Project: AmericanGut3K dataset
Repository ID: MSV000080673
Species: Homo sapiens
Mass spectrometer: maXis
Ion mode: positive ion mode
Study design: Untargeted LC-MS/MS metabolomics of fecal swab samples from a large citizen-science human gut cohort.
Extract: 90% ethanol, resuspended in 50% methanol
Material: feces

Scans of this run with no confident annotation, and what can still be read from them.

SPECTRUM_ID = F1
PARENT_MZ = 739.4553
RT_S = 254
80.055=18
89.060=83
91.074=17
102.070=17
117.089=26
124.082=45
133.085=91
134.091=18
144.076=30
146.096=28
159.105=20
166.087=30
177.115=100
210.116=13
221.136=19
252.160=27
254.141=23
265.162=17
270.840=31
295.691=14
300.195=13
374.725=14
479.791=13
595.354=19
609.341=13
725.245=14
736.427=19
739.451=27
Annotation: Low-mass fragments fit 146.096 C10H12N+, 91.074 C4H11O2+, 89.060 C4H9O2+. Often a marker: 89.060 (polyethylene glycol unit); isomers are possible. No formula scored well. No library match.

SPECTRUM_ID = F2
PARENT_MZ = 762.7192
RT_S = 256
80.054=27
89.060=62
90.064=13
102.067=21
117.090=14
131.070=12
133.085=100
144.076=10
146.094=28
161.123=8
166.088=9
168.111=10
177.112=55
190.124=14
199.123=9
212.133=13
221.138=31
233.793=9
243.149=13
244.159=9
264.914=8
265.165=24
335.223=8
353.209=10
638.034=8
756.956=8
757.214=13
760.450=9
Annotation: Low-mass fragments fit 89.060 C4H9O2+. Often a marker: 89.060 (polyethylene glycol unit); isomers are possible. No formula scored well. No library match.

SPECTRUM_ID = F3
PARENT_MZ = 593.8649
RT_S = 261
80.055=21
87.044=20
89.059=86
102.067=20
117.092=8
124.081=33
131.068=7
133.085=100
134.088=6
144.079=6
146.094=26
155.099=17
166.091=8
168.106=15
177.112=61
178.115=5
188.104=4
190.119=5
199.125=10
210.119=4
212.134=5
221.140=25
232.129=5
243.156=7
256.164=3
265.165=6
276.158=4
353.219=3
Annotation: Low-mass fragments fit 117.092 C6H13O2+, 89.059 C4H9O2+, 87.044 C4H7O2+. Often a marker: 89.059 (polyethylene glycol unit); isomers are possible. No formula scored well. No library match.

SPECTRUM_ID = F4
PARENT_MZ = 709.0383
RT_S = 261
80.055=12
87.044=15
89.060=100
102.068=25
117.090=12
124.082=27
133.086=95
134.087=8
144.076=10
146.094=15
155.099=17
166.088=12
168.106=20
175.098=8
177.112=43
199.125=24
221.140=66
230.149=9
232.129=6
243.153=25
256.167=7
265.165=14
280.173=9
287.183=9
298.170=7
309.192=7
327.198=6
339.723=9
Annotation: Low-mass fragments fit 89.060 C4H9O2+, 87.044 C4H7O2+. Often a marker: 89.060 (polyethylene glycol unit); isomers are possible. No formula scored well. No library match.

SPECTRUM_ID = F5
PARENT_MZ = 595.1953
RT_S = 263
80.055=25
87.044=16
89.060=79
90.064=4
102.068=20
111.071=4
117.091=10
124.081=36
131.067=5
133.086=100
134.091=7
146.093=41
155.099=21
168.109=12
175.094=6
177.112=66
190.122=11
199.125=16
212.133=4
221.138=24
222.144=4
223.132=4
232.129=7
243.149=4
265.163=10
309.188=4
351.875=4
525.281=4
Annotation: Low-mass fragments fit 89.060 C4H9O2+, 87.044 C4H7O2+. Often a marker: 89.060 (polyethylene glycol unit); isomers are possible. No formula scored well. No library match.

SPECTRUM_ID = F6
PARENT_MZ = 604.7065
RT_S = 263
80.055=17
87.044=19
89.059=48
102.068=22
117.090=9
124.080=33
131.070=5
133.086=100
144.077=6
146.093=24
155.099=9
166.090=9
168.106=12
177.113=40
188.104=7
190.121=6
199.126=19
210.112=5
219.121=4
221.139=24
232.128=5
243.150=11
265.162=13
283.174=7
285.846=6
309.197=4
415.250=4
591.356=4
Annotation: Low-mass fragments fit 89.059 C4H9O2+, 87.044 C4H7O2+. Often a marker: 89.059 (polyethylene glycol unit); isomers are possible. No formula scored well. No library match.

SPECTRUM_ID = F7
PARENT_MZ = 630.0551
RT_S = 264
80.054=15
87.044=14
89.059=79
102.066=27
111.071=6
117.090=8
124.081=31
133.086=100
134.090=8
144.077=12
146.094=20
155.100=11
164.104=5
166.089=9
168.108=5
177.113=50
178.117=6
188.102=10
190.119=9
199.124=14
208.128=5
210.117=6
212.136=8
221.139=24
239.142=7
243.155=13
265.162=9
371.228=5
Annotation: Low-mass fragments fit 89.059 C4H9O2+, 87.044 C4H7O2+. Often a marker: 89.059 (polyethylene glycol unit); isomers are possible. No formula scored well. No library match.

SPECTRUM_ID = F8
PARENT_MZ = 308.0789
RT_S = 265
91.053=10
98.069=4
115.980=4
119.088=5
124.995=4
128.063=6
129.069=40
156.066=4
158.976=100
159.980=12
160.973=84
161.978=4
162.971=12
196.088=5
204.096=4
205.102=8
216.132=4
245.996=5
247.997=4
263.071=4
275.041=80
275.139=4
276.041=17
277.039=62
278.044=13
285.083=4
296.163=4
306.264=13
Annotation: Low-mass fragments fit 129.069 C10H9+, 91.053 C7H7+. No formula scored well. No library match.
